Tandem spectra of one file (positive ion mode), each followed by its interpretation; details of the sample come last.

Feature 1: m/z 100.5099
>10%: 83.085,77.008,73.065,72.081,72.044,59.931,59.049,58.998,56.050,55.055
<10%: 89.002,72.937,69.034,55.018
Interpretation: No annotation. Retention 2.8 min.

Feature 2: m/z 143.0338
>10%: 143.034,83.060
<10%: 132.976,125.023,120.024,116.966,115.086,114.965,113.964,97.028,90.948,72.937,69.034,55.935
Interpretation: C6H7O4+; most likely C6H6O4 as [M+H]+. No structure assigned. Retention 2.8 min.

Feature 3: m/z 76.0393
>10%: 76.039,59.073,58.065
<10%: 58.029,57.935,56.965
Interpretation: C2H6NO2+; most likely C2H5NO2 as [M+H]+. No structure assigned. Retention 2.8 min.

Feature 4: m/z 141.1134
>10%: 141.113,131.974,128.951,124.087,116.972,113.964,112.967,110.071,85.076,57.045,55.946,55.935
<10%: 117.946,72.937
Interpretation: C6H13N4+; most likely C6H12N4 as [M+H]+. No structure assigned. Retention 2.8 min.

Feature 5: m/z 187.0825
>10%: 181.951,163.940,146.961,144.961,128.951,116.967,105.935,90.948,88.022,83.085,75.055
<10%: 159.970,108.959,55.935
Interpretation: The ion is C6H11N4O3+. This scan alone may not settle the call. Much of the strong signal is not assigned to this ion. Retention 2.8 min.

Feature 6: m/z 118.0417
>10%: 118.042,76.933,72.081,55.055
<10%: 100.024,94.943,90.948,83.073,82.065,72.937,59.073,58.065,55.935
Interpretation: Fragments with one fitting formula: 55.055 C4H7+. Retention 2.8 min.

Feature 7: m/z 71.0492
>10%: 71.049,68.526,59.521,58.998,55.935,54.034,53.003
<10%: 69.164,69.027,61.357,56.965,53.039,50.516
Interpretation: Ion formula probably C4H7O+. This spectrum alone may not be enough to confirm it. Retention 2.8 min.

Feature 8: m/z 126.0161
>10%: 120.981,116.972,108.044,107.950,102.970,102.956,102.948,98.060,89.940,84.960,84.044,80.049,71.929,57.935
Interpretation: Not annotated. Retention 2.8 min.

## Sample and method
Species: Homo sapiens
Method: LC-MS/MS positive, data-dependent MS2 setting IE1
Material: plasma
Project: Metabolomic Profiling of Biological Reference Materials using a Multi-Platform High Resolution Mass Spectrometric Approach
